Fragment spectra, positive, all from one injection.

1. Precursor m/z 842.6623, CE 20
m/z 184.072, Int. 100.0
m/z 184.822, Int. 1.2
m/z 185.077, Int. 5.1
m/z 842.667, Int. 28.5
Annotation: Best ion formula, uncertain: C48H93NO8P+. Likely class: Glycerophospholipids. Confidence 0.83. RT = 341 s.
Fragment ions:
  184.072 = C9H12O4+•
  842.667 = C48H93NO8P+ precursor

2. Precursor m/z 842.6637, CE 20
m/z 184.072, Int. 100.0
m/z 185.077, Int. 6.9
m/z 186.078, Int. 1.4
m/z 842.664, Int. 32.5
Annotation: Ion C48H93NO8P+, likely [M+H]+ of C48H92NO8P; structure open. Likely class: Glycerophospholipids. Confidence 0.81. RT = 337 s.
Fragment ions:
  184.072 = C5H15NO4P+
  842.664 = C48H93NO8P+ precursor

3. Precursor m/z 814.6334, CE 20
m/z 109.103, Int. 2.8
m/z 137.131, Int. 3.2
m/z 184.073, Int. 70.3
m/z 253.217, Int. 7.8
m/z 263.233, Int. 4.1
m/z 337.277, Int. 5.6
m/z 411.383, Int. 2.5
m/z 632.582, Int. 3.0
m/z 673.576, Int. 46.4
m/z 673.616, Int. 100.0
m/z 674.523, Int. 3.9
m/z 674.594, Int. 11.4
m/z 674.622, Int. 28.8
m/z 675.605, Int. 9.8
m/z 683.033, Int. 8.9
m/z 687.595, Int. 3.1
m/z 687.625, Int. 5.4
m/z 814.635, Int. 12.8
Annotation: Best ion formula, uncertain: C46H89NO8P+. Confidence 0.75. RT = 347 s.
Fragment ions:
  184.073 = C5H15NO4P+
  253.217 = C16H29O2+
  673.576 = C43H77O5+
  673.616 = C44H81O4+
  674.622 = C40H85NO4P+
  675.605 = C40H84O5P+
  814.635 = C46H89NO8P+ precursor

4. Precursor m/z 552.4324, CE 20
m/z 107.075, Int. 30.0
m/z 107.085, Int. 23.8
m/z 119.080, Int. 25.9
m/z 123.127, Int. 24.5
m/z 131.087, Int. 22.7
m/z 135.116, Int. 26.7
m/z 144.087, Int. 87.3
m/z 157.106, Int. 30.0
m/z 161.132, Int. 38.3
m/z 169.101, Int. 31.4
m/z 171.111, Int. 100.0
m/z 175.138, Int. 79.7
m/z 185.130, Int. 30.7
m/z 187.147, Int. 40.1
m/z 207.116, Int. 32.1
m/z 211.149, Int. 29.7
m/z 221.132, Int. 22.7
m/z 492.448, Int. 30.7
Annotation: Low-mass fragments fit 169.101 C13H13+, 161.132 C12H17+. Formula: undetermined. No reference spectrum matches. RT = 334 s

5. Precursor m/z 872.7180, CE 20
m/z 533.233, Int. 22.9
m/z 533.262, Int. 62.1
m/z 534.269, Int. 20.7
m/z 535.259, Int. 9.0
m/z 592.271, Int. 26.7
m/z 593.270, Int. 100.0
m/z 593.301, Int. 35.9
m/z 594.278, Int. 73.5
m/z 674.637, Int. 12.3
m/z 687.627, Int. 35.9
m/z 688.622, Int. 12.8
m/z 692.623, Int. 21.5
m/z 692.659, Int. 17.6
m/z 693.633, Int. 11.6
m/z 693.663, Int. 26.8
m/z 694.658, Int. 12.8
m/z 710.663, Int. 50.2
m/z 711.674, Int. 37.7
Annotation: The ion is C50H98NO10+. A better scan would help confirm this. RT = 347 s

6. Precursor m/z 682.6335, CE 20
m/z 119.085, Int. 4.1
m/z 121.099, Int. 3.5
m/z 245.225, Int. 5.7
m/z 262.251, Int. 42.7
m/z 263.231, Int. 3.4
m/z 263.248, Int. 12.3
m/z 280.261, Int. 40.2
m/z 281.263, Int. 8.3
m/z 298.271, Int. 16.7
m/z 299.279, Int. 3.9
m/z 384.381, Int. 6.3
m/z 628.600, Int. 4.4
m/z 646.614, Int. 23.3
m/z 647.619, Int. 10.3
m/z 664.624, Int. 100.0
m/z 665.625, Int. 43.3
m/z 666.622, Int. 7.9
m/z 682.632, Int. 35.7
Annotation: Ion C42H84NO5+, likely [M+H]+ of C42H83NO5; structure open. A better scan would help confirm this. Confidence 0.90. RT = 338 s.
Fragment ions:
  119.085 = C9H11+
  245.225 = C18H29+
  262.251 = C18H32N+
  384.381 = C24H50NO2+
  646.614 = C42H80NO3+
  664.624 = C42H82NO4+
  682.632 = C42H84NO5+ precursor

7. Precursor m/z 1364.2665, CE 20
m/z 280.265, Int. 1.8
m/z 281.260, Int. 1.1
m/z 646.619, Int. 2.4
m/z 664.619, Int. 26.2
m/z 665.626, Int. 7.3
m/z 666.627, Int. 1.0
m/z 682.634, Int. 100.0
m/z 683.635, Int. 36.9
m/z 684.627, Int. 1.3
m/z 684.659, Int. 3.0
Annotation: Best ion formula, uncertain: C84H167N2O10+. Some main peaks are unassigned, so the spectrum may be mixed. RT = 341 s

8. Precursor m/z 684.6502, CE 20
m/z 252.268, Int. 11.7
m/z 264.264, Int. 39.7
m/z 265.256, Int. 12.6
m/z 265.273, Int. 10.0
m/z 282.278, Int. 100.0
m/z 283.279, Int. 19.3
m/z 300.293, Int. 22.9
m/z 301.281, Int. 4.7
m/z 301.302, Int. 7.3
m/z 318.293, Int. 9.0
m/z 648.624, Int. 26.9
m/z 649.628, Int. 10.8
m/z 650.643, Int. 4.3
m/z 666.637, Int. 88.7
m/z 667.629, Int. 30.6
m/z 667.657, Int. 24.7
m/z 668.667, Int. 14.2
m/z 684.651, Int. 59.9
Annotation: The ion is C42H86NO5+. A better scan would help confirm this. RT = 350 s

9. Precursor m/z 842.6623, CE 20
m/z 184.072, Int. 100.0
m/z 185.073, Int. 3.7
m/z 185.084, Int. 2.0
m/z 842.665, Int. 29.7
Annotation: Ion C48H93NO8P+, likely [M+H]+ of C48H92NO8P; structure open. Confidence 0.83. RT = 341 s.
Fragment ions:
  184.072 = C5H15NO4P+
  842.665 = C48H93NO8P+ precursor

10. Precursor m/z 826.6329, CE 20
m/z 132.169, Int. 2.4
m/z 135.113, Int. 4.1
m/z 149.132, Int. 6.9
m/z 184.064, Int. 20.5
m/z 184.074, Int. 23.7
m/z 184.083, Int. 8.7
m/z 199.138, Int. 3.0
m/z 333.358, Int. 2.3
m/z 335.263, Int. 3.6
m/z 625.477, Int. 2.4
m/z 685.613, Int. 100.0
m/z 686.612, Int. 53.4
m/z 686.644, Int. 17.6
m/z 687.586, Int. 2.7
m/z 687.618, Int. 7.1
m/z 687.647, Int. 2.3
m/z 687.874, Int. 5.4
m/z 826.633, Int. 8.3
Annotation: Best ion formula, uncertain: C47H89NO8P+. Confidence 0.86. RT = 344 s.
Fragment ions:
  149.132 = C11H17+
  184.074 = C5H15NO4P+
  685.613 = C45H81O4+
  686.644 = C45H84NO3+
  826.633 = C47H89NO8P+ precursor

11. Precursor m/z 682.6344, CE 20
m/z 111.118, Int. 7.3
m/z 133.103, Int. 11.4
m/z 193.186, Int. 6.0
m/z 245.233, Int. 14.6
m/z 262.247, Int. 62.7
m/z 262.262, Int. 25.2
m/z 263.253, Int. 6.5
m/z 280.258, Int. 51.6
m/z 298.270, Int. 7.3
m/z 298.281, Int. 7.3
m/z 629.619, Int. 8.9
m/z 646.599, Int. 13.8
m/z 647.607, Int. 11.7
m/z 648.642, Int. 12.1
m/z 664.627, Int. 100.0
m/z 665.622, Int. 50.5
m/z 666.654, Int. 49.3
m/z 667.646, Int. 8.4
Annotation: Best ion formula, uncertain: C42H84NO5+. Some main peaks are unassigned, so the spectrum may be mixed. RT = 346 s

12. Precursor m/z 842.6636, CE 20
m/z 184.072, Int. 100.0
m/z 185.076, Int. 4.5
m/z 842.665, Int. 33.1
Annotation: The ion is C48H93NO8P+. A better scan would help confirm this. RT = 342 s

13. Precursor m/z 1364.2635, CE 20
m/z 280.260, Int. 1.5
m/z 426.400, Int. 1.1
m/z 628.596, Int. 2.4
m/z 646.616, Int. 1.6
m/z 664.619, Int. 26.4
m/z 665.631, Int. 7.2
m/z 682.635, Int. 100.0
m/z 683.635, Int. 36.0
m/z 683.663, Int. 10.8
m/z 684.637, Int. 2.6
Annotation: Best ion formula, uncertain: C84H167N2O10+. Some main peaks are unassigned, so the spectrum may be mixed. RT = 340 s

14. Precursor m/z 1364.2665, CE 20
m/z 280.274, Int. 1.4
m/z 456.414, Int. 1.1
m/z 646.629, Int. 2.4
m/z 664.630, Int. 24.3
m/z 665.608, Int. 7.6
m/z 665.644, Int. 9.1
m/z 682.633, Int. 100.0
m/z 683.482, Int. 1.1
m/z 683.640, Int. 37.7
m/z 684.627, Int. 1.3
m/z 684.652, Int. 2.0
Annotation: Best ion formula, uncertain: C84H167N2O10+. Some main peaks are unassigned, so the spectrum may be mixed. RT = 342 s

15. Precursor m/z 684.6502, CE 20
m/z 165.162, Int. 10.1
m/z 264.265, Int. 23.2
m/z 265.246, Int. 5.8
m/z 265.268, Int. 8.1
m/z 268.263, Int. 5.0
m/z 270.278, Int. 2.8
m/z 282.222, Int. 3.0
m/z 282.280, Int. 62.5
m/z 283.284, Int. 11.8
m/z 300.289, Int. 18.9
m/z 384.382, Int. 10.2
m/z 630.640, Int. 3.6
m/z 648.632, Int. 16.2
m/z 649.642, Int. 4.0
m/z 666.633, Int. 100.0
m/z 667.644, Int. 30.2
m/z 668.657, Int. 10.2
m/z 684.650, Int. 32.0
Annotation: The ion is C42H86NO5+. A better scan would help confirm this. RT = 351 s

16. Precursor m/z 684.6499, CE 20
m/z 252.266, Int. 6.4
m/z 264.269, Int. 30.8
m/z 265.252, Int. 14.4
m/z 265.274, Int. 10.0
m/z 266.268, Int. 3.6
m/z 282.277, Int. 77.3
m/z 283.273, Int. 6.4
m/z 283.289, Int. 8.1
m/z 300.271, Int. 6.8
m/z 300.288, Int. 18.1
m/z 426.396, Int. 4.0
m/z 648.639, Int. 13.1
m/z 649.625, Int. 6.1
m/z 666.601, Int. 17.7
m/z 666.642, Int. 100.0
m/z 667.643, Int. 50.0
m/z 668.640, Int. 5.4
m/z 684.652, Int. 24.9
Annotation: Tentatively the lipid Cer 42:0;O4 (C42H85NO5, [M+H]+). A better scan would help confirm this. Confidence 0.69. RT = 350 s.
Fragment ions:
  264.269 = C18H34N+
  265.252 = C18H33O+
  300.288 = C18H38NO2+
  666.642 = C42H84NO4+
  684.652 = C42H86NO5+ precursor

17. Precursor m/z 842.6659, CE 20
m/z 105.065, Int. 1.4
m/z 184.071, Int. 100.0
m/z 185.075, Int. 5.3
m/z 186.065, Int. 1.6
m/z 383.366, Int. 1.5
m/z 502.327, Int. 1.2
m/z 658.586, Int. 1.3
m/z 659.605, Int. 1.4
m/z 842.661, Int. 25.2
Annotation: The ion is C48H93NO8P+. A better scan would help confirm this. RT = 349 s

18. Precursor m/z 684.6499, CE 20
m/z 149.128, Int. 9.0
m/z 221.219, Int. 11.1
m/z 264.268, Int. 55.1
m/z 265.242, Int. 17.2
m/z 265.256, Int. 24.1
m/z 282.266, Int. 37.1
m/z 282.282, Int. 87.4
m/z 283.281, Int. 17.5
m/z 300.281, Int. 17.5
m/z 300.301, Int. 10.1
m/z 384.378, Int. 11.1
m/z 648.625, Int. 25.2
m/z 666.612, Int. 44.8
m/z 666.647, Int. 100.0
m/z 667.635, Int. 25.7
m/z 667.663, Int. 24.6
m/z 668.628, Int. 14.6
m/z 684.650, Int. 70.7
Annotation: Best ion formula, uncertain: C42H86NO5+. RT = 350 s

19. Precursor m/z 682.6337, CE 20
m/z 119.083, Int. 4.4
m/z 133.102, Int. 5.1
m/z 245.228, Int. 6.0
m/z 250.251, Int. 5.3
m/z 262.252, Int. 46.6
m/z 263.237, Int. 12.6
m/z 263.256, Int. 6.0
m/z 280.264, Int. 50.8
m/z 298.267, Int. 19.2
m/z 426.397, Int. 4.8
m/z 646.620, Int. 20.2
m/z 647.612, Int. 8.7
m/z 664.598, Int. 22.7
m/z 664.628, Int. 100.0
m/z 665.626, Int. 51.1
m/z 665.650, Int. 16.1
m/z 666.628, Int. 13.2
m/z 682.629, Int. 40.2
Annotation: Ion C42H84NO5+, likely [M+H]+ of C42H83NO5; structure open. Confidence 0.93. RT = 337 s.
Fragment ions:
  133.102 = C10H13+
  245.228 = C18H29+
  250.251 = C17H32N+
  262.252 = C18H32N+
  263.237 = C18H31O+
  280.264 = C18H34NO+
  298.267 = C22H34+•
  426.397 = C26H52NO3+
  664.628 = C42H82NO4+
  682.629 = C42H84NO5+ precursor

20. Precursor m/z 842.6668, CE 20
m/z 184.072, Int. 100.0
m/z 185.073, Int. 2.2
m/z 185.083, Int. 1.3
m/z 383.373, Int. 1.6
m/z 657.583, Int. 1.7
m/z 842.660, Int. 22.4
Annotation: Ion C48H93NO8P+, likely [M+H]+ of C48H92NO8P; structure open. Likely class: Glycerophospholipids. A better scan would help confirm this. Confidence 0.92. RT = 350 s.
Fragment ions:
  184.072 = C5H15NO4P+
  842.660 = C48H93NO8P+ precursor

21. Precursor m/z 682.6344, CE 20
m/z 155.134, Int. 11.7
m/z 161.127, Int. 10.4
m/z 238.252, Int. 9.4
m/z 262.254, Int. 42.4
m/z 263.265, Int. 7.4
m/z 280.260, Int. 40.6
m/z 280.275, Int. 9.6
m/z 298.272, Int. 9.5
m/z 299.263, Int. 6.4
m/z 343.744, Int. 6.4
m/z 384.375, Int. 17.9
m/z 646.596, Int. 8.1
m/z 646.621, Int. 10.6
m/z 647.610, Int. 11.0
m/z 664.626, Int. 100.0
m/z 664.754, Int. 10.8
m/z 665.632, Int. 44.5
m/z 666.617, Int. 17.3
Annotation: Ion C42H84NO5+, likely [M+H]+ of C42H83NO5; structure open. A better scan would help confirm this. Confidence 0.91. RT = 346 s.
Fragment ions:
  238.252 = C16H32N+
  262.254 = C18H32N+
  298.272 = C18H36NO2+
  664.626 = C42H82NO4+

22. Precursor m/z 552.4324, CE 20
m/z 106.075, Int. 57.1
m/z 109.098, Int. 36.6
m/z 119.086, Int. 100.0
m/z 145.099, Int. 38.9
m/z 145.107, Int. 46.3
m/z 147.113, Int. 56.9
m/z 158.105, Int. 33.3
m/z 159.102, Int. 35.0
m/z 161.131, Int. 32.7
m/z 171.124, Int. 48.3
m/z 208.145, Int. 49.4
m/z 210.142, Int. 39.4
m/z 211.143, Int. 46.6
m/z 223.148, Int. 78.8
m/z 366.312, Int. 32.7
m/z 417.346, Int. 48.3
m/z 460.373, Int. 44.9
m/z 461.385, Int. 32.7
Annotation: Low-mass fragments fit 159.102 C8H15O3+, 145.107 C5H13N4O+, 119.086 C9H11+. Formula: undetermined. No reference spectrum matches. RT = 333 s

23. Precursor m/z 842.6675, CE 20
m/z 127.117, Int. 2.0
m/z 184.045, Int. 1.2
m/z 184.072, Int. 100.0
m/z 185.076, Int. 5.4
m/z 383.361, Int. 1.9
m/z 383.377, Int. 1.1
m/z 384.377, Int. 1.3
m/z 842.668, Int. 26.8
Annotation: Best ion formula, uncertain: C48H93NO8P+. Likely class: Glycerophospholipids. Confidence 0.64. RT = 347 s.
Fragment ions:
  184.072 = C5H15NO4P+
  842.668 = C48H93NO8P+ precursor

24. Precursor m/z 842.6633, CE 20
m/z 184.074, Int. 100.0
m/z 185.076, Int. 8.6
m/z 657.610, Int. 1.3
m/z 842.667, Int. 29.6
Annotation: Ion C48H93NO8P+, likely [M+H]+ of C48H92NO8P; structure open. Confidence 0.81. RT = 335 s.
Fragment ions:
  184.074 = C5H15NO4P+
  842.667 = C48H93NO8P+ precursor

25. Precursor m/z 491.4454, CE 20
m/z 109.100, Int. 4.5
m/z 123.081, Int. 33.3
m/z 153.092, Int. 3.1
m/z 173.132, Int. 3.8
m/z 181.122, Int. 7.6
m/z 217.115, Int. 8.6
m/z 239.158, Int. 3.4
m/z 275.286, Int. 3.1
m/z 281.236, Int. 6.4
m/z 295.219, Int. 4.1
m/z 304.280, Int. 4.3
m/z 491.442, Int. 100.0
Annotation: Ranked ion formulas (unconfirmed): C32H59O3+ (52% of fragment height). Top candidate: [M+H]+ of C32H58O3. If C32H59O3+: peaks explained: 181.122 C11H17O2+, 173.132 C13H17+, 153.092 C9H13O2+, 123.081 C8H11O+, 109.100 C8H13+. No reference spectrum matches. RT = 334 s

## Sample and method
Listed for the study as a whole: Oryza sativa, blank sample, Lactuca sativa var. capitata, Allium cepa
MS platform: Waters Xevo G2 Q-Tof
This injection: organism: Valerianella locusta; growth med: soil (promix and vermiculite); tissue: leaf, stem
Data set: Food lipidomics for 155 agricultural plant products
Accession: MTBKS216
